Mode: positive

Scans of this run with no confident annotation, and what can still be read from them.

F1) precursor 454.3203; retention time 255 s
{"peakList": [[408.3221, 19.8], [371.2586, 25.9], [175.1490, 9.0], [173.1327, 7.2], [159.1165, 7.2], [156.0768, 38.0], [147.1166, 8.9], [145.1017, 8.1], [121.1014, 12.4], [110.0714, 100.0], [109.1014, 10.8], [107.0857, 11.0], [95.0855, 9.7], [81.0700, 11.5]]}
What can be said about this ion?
Low-mass fragments fit 173.1327 C13H17+, 159.1165 C12H15+, 156.0768 C6H10N3O2+, 147.1166 C11H15+, 145.1017 C11H13+, 121.1014 C9H13+, 110.0714 C5H8N3+, 109.1014 C8H13+, 107.0857 C8H11+, 95.0855 C7H11+, 81.0700 C6H9+.

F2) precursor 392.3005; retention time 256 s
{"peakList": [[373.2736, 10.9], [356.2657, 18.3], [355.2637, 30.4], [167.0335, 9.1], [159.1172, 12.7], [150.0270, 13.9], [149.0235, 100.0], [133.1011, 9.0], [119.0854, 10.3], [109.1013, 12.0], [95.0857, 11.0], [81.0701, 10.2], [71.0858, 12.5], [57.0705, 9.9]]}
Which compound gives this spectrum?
Low-mass fragments fit 159.1172 C12H15+, 133.1011 C10H13+, 119.0854 C9H11+, 109.1013 C8H13+, 95.0857 C7H11+, 81.0701 C6H9+, 71.0858 C5H11+, 57.0705 C4H9+.

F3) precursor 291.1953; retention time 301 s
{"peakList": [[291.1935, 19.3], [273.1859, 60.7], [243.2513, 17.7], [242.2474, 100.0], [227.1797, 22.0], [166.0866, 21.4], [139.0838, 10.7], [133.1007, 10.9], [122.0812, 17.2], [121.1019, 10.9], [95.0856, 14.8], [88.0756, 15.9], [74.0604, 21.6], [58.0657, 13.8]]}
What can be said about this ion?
C18H27O3+; most likely C18H26O3 as [M+H]+. No structure assigned.

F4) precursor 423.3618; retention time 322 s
{"peakList": [[423.3612, 34.4, "C30H47O+ precursor"], [374.2784, 61.9], [373.2747, 90.4], [356.2683, 36.7], [355.2639, 85.1], [310.2612, 60.8], [309.2570, 100.0, "C23H33+ (C7H14O lost)"], [161.1329, 48.5, "C12H17+"], [149.1328, 38.9, "C11H17+"], [147.1172, 40.7, "C11H15+"], [145.1015, 50.8, "C11H13+"], [109.1014, 37.7, "C8H13+"], [107.0856, 40.4, "C8H11+"], [95.0856, 56.3, "C7H11+"]]}
What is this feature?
Best ion formula, uncertain: C30H47O+. Estimated probability 0.55.

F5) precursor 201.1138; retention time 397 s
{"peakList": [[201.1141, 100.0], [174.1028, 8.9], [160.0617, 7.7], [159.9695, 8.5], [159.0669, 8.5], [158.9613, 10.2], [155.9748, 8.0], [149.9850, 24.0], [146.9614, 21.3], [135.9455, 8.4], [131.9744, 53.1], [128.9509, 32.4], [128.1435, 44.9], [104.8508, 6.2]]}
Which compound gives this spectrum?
Precursor loses HCN to 174.1028, C3H6 to 159.0669. Low-mass fragments fit 174.1028 C10H12N3+, 159.0669 C8H7N4+.
